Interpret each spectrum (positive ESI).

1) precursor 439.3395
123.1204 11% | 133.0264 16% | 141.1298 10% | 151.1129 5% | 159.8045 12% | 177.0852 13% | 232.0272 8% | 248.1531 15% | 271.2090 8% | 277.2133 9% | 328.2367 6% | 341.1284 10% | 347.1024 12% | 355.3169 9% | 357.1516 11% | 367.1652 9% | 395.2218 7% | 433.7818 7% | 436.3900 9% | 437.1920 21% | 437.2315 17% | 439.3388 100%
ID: Best ion formula, uncertain: C24H48NaO5+. This ion alone may not settle the call. Retention time: 9.7 min.

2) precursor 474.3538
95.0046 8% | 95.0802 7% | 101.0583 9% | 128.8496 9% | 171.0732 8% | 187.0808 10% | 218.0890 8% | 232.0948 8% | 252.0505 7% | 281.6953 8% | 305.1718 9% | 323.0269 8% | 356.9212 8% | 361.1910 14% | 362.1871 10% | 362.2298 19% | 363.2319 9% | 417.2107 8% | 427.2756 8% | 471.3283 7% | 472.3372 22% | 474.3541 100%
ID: Best ion formula, uncertain: C29H48NO4+. A better scan would help confirm this. Retention time: 9.8 min.

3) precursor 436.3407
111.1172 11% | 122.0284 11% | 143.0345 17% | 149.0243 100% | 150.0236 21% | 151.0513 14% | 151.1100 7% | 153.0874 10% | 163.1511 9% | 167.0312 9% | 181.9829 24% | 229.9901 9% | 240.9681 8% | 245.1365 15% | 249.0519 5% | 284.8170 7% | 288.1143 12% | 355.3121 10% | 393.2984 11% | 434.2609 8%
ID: Best ion formula, uncertain: C26H46NO4+. Retention time: 9.8 min.

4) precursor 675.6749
81.0727 8% | 83.0828 7% | 97.0991 7% | 109.1052 8% | 125.0989 8% | 125.1335 10% | 135.1185 8% | 142.1244 8% | 208.2109 7% | 223.2022 8% | 227.2224 9% | 233.2285 9% | 240.2287 10% | 254.2481 9% [C16H32NO+] | 303.3051 19% [C22H39+] | 304.3055 8% | 321.3135 44% [C22H41O+] | 322.3157 10% | 337.2876 7% [C25H37+] | 338.3411 100% [C22H44NO+] | 339.3473 36% | 663.4516 9%
ID: Best ion formula, uncertain: C44H87N2O2+. Retention time: 9.9 min.

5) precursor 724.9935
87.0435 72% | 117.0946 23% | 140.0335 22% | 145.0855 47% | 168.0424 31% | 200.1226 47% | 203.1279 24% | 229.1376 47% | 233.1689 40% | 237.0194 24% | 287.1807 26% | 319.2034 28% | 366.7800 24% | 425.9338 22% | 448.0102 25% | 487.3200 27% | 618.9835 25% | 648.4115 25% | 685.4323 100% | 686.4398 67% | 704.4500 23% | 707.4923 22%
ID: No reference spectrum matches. No confident formula. By mass alone: 140.0335 C6H6NO3+, 87.0435 C4H7O2+. Retention time: 10.0 min.

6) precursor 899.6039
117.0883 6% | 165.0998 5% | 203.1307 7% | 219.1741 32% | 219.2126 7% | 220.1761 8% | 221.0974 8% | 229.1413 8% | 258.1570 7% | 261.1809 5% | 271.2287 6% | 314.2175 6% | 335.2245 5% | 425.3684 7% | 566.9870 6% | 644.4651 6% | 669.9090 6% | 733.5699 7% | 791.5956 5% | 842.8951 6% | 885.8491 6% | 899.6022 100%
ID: Best ion formula, uncertain: C56H83O9+. This ion alone may not settle the call. Retention time: 10.1 min.

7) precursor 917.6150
415.1759 53% [C23H27O7+] | 416.1787 12% | 471.2397 76% [C27H35O7+] | 472.2409 20% | 527.3013 100% [C31H43O7+] | 528.3038 63% | 529.3077 14% | 563.2267 22% [C32H35O9+] | 581.2386 63% [C32H37O10+] | 582.2451 17% | 583.3549 16% | 619.2910 20% [C36H43O9+] | 637.2984 56% [C36H45O10+] | 638.3068 22% | 639.4261 22% [C39H59O7+] | 675.3523 14% [C40H51O9+] | 676.3575 23% | 693.3622 33% [C40H53O10+] | 731.4170 26% [C44H59O9+ (loss of C12H26O)] | 732.4300 17% | 749.4256 20% [C44H61O10+ (loss of C12H24)] | 750.4194 21%
ID: Tentatively CC(C)(C)c1cc(CCC(=O)OCC(CO)(COC(=O)CCc2cc(C(C)(C)C)c(O)c(C(C)(C)C)c2)COC(=O)CCc2cc(C(C)(C)C)c(O)c(C(C)(C)C)c2)cc(C(C)(C)C)c1O (C56H84O10, [M+H]+). A better scan would help confirm this. Retention time: 10.1 min.
Ranked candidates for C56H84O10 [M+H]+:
- 0.68 CC(C)(C)c1cc(CCC(=O)OCC(CO)(COC(=O)CCc2cc(C(C)(C)C)c(O)c(C(C)(C)C)c2)COC(=O)CCc2cc(C(C)(C)C)c(O)c(C(C)(C)C)c2)cc(C(C)(C)C)c1O
- 0.32 something else

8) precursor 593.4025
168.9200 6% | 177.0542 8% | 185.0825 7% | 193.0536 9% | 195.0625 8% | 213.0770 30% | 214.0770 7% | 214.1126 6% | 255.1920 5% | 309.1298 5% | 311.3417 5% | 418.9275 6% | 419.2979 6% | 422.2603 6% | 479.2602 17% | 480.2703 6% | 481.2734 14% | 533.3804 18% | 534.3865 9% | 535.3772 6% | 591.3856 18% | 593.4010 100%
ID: Best ion formula, uncertain: C32H58NaO8+. A better scan would help confirm this. Retention time: 10.1 min.

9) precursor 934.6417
415.1815 30% | 471.2392 60% | 527.3036 83% | 563.2214 21% | 581.2393 100% [C32H37O10+] | 582.2401 35% | 583.3667 27% | 619.2908 33% | 637.3013 70% [C36H45O10+] | 638.3045 50% | 639.3023 35% | 639.4130 24% [C35H59O10+] | 675.3576 21% | 676.3498 29% | 693.3612 67% [C40H53O10+] | 694.3571 31% [C39H52NO10+] | 731.4174 36% | 732.4349 25% | 749.4268 35% [C44H61O10+ (loss of C12H27N)] | 750.4240 42% [C43H60NO10+ (loss of C13H28)] | 751.4383 23% [C44H63O10+ (loss of C12H25N)] | 934.6443 31% [C56H88NO10+ (precursor)]
ID: Best ion formula, uncertain: C56H88NO10+. This ion alone may not settle the call. Retention time: 10.1 min.

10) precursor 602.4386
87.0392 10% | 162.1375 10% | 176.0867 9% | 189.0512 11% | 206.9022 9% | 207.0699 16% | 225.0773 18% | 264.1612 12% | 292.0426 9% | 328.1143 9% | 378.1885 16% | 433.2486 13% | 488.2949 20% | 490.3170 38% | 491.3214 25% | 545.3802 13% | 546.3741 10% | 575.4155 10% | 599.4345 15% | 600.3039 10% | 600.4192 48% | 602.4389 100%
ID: Best ion formula, uncertain: C34H61NNaO6+. A better scan would help confirm this. Retention time: 10.3 min.

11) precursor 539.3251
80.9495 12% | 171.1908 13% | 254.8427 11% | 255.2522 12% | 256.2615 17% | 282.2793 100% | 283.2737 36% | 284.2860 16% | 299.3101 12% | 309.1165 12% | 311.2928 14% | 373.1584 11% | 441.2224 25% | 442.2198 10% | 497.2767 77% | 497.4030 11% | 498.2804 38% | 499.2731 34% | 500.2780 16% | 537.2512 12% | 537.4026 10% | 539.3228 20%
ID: Composition C31H49NaO4P+; not identified further. This ion alone may not settle the call. Some main peaks are unassigned, so the spectrum may be mixed. Retention time: 10.4 min.

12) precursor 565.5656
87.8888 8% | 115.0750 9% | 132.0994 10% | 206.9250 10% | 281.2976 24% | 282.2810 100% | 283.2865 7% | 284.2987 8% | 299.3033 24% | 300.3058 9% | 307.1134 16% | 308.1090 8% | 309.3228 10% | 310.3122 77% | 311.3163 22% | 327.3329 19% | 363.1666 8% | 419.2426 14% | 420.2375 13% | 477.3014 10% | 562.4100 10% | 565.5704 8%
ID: Composition C36H73N2O2+; not identified further. A better scan would help confirm this. Retention time: 10.4 min.

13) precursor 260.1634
76.9437 15% | 129.0666 7% | 130.0622 7% | 145.8659 16% | 146.0592 16% [C9H8NO+ (loss of C7H14O)] | 147.0691 12% | 147.8631 16% | 147.9840 7% | 159.0788 9% [C11H11O+ (loss of C5H11NO)] | 170.0610 13% | 175.0630 100% | 176.0653 8% | 186.0606 12% | 188.0710 20% [C11H10NO2+ (loss of C5H12)] | 189.0717 10% | 190.8361 6% | 195.9643 15% | 200.0933 13% | 255.9892 9% | 260.1625 52% [C16H22NO2+ (precursor)]
ID: [M+H]+ of C16H21NO2; probably 2-heptyl-3-hydroxy-4(1H)-Quinolone, CCCCCCCc1nc2ccccc2c(O)c1O or a near isomer. Class: Quinolines and derivatives. Retention time: 10.4 min.
Ranked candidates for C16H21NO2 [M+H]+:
- 0.39 2-heptyl-3-hydroxy-4(1H)-Quinolone, CCCCCCCc1nc2ccccc2c(O)c1O
- 0.61 something else

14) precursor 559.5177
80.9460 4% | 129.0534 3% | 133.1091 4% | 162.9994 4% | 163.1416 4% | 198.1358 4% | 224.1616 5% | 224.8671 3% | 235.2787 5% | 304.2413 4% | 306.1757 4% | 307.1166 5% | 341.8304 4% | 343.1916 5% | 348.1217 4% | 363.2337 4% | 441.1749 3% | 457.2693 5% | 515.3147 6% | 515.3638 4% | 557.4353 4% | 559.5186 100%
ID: Best ion formula, uncertain: C34H68N2NaO2+. This ion alone may not settle the call. Retention time: 10.5 min.

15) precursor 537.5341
115.0751 5% [C6H11O2+] | 119.0953 6% | 135.0334 5% | 181.0650 5% | 218.9127 5% | 249.7875 5% | 250.2685 6% | 256.2646 7% [C16H34NO+] | 279.2429 6% [C17H31N2O+] | 281.2959 9% [C18H37N2+] | 282.2798 100% [C18H36NO+] | 283.2804 6% | 284.2953 6% [C18H38NO+] | 299.3106 29% | 300.3040 7% | 305.2407 5% | 311.2989 10% | 327.3355 5% [C20H43N2O+] | 365.1791 5% | 498.2789 6% | 535.4496 7% | 537.5354 5% [C34H69N2O2+ (precursor)]
ID: Best ion formula, uncertain: C34H69N2O2+. Retention time: 10.5 min.
Ranked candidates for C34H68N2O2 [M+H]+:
- 0.38 N-[2-(hexadecanoylamino)ethyl]hexadecanamide, CCCCCCCCCCCCCCCC(=O)NCCNC(=O)CCCCCCCCCCCCCCC
- 0.62 something else

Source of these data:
Species named by the depositors: Homo sapiens
MS platform: maXis
Preparation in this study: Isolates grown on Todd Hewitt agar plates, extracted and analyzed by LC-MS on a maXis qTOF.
Run details: medium: Todd Hewitt agar; material: clinical isolate from cystic fibrosis patient
Data set: CF Strains Todd Hewitt Agar
Keywords: Cystic fibrosis, bacterial isolates
Repository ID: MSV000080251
